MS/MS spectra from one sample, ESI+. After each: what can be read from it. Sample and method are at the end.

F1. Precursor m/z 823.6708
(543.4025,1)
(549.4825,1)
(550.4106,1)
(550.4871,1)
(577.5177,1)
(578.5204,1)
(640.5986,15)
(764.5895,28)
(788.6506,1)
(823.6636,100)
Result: Composition C46H93N2NaO6P+; not identified further. RT 7.9 min.

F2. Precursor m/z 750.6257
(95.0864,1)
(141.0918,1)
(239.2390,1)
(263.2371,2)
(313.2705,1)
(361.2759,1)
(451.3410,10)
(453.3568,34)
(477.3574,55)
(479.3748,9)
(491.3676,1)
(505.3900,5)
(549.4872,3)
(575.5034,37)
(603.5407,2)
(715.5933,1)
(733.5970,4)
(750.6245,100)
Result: Tentative composition C45H84NO7+. RT 7.9 min.
Peak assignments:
- 750.6245 C45H84NO7+ precursor
- 733.5970 C45H81O7+ loss of NH3
- 575.5034 C37H67O4+
- 549.4872 C35H65O4+
- 505.3900 C31H53O5+
- 479.3748 C29H51O5+
- 477.3574 C29H49O5+
- 453.3568 C27H49O5+
- 451.3410 C27H47O5+

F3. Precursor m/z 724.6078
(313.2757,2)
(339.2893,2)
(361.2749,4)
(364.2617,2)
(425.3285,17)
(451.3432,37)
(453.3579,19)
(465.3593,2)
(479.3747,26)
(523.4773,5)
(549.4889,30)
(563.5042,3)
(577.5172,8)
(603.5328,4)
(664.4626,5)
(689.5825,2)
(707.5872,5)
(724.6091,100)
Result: Tentative composition C43H82NO7+. RT 7.8 min.
Peak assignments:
- 724.6091 C43H82NO7+ precursor
- 707.5872 C43H79O7+ loss of NH3
- 603.5328 C39H71O4+
- 577.5172 C37H69O4+
- 563.5042 C36H67O4+
- 549.4889 C35H65O4+
- 479.3747 C29H51O5+
- 465.3593 C28H49O5+
- 453.3579 C27H49O5+
- 451.3432 C27H47O5+
- 425.3285 C25H45O5+
- 361.2749 C23H37O3+
- 339.2893 C21H39O3+
- 313.2757 C19H37O3+

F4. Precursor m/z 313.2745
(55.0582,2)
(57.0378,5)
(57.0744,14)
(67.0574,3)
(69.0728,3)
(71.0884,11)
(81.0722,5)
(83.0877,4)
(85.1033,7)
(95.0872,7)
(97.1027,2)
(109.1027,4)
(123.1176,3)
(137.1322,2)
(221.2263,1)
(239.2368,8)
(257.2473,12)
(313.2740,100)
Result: Composition C19H37O3+; not identified further. May be an in-source fragment. RT 7.5 min.

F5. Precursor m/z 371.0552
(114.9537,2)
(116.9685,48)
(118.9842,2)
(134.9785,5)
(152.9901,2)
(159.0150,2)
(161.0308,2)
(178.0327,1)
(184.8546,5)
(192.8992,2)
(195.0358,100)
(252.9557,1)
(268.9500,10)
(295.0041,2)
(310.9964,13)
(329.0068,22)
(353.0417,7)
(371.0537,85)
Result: Likely metal adduct ion. Confidence 0.78. RT 7.8 min.

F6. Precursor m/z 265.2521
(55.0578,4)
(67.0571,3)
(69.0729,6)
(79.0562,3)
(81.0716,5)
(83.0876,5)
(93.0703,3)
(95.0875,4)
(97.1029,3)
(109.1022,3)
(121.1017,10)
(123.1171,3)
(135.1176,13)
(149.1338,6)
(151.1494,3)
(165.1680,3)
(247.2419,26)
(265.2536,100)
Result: Neutral losses: H2O to 247.2419. Tentative formulas, best first: C18H33O+ 0.90. Assuming C18H33O+: assigned ions: 247.2419 C18H31+, 151.1494 C11H19+, 149.1338 C11H17+, 135.1176 C10H15+, 123.1171 C9H15+, 121.1017 C9H13+, 109.1022 C8H13+, 93.0703 C7H9+. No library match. RT 7.9 min.

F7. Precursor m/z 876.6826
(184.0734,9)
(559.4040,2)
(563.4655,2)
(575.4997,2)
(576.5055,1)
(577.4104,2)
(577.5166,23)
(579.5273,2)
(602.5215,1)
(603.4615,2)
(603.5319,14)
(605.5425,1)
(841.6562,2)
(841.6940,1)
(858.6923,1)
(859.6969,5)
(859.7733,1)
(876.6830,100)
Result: Tentative composition C52H95NO7P+. RT 7.8 min.

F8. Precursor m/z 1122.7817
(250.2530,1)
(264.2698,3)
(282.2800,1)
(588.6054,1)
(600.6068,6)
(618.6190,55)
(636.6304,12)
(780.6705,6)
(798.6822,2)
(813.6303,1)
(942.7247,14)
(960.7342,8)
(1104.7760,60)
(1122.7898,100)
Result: Neutral losses: H2O to 1104.7760, C6H10O5 to 960.7342, C6H12O6 to 942.7247. No confident formula. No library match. RT 7.7 min.

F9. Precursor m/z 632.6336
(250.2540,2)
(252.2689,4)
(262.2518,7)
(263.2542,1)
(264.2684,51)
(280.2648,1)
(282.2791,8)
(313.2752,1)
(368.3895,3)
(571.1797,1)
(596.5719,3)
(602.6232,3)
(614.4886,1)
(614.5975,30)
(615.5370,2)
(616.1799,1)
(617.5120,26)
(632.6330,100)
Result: Tentative composition C42H82NO2+. RT 7.9 min.

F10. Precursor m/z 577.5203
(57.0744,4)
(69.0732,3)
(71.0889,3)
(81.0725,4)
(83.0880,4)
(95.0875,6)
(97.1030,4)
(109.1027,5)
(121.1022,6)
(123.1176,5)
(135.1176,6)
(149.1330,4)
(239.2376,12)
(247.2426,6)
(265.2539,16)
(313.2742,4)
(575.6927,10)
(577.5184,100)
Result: Fragments with one fitting formula: 149.1330 C11H17+, 135.1176 C10H15+, 123.1176 C9H15+, 121.1022 C9H13+. No confident formula. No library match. RT 7.8 min.

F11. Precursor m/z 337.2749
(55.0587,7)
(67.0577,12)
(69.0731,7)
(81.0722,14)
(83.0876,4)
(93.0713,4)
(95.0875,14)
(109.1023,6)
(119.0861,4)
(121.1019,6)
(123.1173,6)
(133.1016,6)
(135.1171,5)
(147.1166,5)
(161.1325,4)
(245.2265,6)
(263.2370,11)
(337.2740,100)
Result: Composition C21H37O3+; not identified further. May be an in-source fragment. Confidence 1.00. RT 7.6 min.
Peak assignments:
- 337.2740 C21H37O3+ precursor
- 263.2370 C18H31O+ loss of C3H6O2
- 245.2265 C18H29+ loss of C3H8O3
- 161.1325 C12H17+
- 147.1166 C11H15+
- 135.1171 C10H15+
- 133.1016 C10H13+
- 123.1173 C9H15+
- 121.1019 C9H13+
- 119.0861 C9H11+
- 109.1023 C8H13+

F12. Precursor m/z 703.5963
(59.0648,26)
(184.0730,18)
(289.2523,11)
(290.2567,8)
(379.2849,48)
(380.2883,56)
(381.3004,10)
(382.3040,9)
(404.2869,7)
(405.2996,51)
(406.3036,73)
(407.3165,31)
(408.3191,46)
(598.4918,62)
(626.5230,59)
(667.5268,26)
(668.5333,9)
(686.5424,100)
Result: Tentative composition C43H79N2O5+. This ion alone may not settle the call. RT 7.8 min.

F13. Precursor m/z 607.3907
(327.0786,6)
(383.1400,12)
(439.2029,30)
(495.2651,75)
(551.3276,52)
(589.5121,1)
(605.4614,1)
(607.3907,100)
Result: Ion C38H56O4P+, likely [M+H]+ of C38H55O4P; structure open. Class: Organic phosphoric acids and derivatives. Confidence 0.87. RT 7.6 min.
Peak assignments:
- 607.3907 C38H56O4P+ precursor
- 551.3276 C34H48O4P+ loss of C4H8
- 495.2651 C30H40O4P+
- 439.2029 C26H32O4P+
- 383.1400 C22H24O4P+
- 327.0786 C18H16O4P+
Chance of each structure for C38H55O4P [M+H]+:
- CC(C)(C)c1ccc(OP(=O)(Oc2ccc(C(C)(C)C)cc2C(C)(C)C)Oc2ccc(C(C)(C)C)cc2C(C)(C)C)cc1 (in silico): 0.16
- (2-tert-butylphenyl) bis(2,4-ditert-butylphenyl) phosphate, CC(C)(C)c1ccc(OP(=O)(Oc2ccccc2C(C)(C)C)Oc2ccc(C(C)(C)C)cc2C(C)(C)C)c(C(C)(C)C)c1: 0.04
- something else: 0.80

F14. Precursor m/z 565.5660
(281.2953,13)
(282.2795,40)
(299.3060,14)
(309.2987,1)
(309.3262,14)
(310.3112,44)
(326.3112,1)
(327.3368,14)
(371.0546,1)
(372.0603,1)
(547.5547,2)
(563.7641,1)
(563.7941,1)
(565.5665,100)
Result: [M+H]+ of C36H72N2O2; probably N-[2-(hexadecanoylamino)ethyl]octadecanamide, CCCCCCCCCCCCCCCCCC(=O)NCCNC(=O)CCCCCCCCCCCCCCC or a near isomer. Confidence 0.73. RT 7.6 min.
Peak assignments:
- 565.5665 C36H73N2O2+ precursor
- 547.5547 C36H71N2O+ loss of H2O
- 327.3368 C20H43N2O+
- 310.3112 C20H40NO+
- 309.3262 C20H41N2+
- 299.3060 C18H39N2O+
- 282.2795 C18H36NO+
- 281.2953 C18H37N2+
Chance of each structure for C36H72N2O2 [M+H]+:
- N-[2-(hexadecanoylamino)ethyl]octadecanamide, CCCCCCCCCCCCCCCCCC(=O)NCCNC(=O)CCCCCCCCCCCCCCC: 0.73
- something else: 0.27

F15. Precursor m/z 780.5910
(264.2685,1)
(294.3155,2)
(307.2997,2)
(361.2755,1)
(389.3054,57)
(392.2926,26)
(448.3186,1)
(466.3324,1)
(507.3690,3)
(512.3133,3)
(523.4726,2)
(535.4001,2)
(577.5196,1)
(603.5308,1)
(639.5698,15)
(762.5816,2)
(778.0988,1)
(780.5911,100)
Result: Tentatively the lipid PE O-40:5 (C45H82NO7P, [M+H]+). Confidence 0.52. RT 7.6 min.
Peak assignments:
- 780.5911 C45H83NO7P+ precursor
- 762.5816 C45H81NO6P+ loss of H2O
- 639.5698 C43H75O3+
- 512.3133 C27H47NO6P+
- 392.2926 C20H43NO4P+
- 389.3054 C25H41O3+

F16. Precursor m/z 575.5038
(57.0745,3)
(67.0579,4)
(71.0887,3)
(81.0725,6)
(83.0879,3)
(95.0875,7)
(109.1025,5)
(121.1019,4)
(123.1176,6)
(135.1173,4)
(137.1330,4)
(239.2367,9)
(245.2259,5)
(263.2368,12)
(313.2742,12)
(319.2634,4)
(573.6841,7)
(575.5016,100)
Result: Ion C37H67O4+, likely [M+H-H2O]+ of C37H68O5; structure open. Confidence 0.89. RT 7.6 min.
Peak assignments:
- 575.5016 C37H67O4+ precursor
- 319.2634 C21H35O2+
- 313.2742 C19H37O3+
- 263.2368 C18H31O+
- 245.2259 C18H29+
- 239.2367 C16H31O+
- 137.1330 C10H17+
- 135.1173 C10H15+
- 123.1176 C9H15+
- 121.1019 C9H13+

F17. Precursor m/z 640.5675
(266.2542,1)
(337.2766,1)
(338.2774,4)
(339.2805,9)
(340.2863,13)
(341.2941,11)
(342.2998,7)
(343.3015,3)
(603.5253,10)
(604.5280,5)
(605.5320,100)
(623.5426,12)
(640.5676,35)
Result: Neutral losses: NH3 to 623.5426, H2O + NH3 to 605.5320. Tentative formulas, best first: C42H74NO3+ 0.85. Assuming C42H74NO3+: main product ions: 623.5426 C42H71O3+, 605.5320 C42H69O2+, 342.2998 C20H40NO3+, 340.2863 C20H38NO3+. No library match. RT 7.6 min.

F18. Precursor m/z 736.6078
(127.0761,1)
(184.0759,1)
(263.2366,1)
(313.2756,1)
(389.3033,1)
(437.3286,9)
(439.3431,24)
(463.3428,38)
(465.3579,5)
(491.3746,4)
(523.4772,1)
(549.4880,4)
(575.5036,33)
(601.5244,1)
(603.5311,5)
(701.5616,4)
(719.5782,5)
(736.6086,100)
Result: Tentative composition C44H82NO7+. Confidence 0.61. RT 7.8 min.
Peak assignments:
- 736.6086 C44H82NO7+ precursor
- 575.5036 C37H67O4+
- 549.4880 C35H65O4+
- 491.3746 C30H51O5+
- 465.3579 C28H49O5+
- 463.3428 C28H47O5+
- 439.3431 C26H47O5+
- 437.3286 C26H45O5+
Chance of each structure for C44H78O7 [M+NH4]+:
- CCC=CCCCCOC(CCCCC(=O)OCC(CO)COC(=O)CCCCCCCC=CCC=CCCCCC)OCCCCC=CCC: 0.15
- CCCCCC=CCC=CCCCCCCCC(=O)OCC(CO)COC(=O)CCC(OCCC=CCCCCC)OCCC=CCCCCC: 0.13
- something else: 0.72

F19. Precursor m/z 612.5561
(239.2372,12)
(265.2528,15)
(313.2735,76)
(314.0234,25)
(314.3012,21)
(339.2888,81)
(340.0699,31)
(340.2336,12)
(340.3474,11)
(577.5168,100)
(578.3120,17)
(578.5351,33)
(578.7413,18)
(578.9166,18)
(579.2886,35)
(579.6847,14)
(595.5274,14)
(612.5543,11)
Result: Composition C37H74NO5+; not identified further. RT 7.9 min.

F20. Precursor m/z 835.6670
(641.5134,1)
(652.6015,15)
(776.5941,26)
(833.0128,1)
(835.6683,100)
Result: Likely the lipid SM 42:2;O2 (C47H93N2O6P, [M+Na]+). Confidence 0.84. RT 7.8 min.
Peak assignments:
- 835.6683 C47H93N2NaO6P+ precursor
- 776.5941 C44H84NNaO6P+ loss of C3H9N

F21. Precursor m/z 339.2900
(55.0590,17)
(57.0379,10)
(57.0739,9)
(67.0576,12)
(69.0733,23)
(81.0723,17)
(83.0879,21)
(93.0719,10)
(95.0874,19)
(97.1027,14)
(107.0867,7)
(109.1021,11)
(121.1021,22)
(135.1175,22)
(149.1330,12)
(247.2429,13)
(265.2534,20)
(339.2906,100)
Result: Composition C21H39O3+; not identified further. May be an in-source fragment. RT 7.9 min.

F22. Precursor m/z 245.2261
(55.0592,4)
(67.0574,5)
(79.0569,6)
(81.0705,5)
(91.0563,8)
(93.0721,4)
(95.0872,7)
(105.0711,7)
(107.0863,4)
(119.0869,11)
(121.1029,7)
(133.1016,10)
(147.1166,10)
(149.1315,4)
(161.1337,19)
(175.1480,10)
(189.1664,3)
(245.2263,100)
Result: Composition C18H29+; not identified further. This ion alone may not settle the call. RT 7.5 min.

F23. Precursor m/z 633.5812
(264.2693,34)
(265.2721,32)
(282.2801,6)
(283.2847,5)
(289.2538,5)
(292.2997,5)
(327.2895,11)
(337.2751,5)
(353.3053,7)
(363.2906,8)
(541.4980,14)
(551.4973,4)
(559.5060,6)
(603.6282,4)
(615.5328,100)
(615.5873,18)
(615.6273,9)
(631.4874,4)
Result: Tentative composition C41H77O4+. RT 7.8 min.

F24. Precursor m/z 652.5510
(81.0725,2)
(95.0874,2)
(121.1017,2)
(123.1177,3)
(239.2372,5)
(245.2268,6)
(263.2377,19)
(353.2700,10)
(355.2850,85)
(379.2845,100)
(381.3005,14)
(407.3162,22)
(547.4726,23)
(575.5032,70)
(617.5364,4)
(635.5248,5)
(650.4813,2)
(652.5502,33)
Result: Tentative composition C39H74NO6+. RT 7.9 min.
Peak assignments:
- 652.5502 C39H74NO6+ precursor
- 635.5248 C39H71O6+ loss of NH3
- 575.5032 C37H67O4+ loss of C2H7NO2
- 547.4726 C35H63O4+
- 407.3162 C25H43O4+
- 381.3005 C23H41O4+
- 379.2845 C23H39O4+
- 355.2850 C21H39O4+
- 353.2700 C21H37O4+
- 263.2377 C18H31O+
- 245.2268 C18H29+
- 239.2372 C16H31O+

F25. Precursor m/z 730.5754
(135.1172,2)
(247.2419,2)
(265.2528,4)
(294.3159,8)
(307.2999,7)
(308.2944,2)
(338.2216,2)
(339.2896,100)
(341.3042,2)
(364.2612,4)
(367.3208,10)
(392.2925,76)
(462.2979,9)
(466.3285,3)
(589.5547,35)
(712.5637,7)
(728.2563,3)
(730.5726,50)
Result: Tentatively the lipid PE O-36:2 (C41H80NO7P, [M+H]+). Confidence 0.54. RT 7.6 min.
Peak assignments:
- 730.5726 C41H81NO7P+ precursor
- 712.5637 C41H79NO6P+ loss of H2O
- 589.5547 C39H73O3+
- 462.2979 C23H45NO6P+
- 392.2925 C20H43NO4P+
- 367.3208 C23H43O3+
- 364.2612 C18H39NO4P+
- 339.2896 C21H39O3+
- 307.2999 C21H39O+
- 294.3159 C20H40N+

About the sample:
Organism: Homo sapiens
Material: white subcutaneous adipose tissue
Method: QTOF positive mode
Study: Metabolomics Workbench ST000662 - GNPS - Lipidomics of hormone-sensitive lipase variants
Tags: Metabolomics Workbench, ST000662, MS analysis
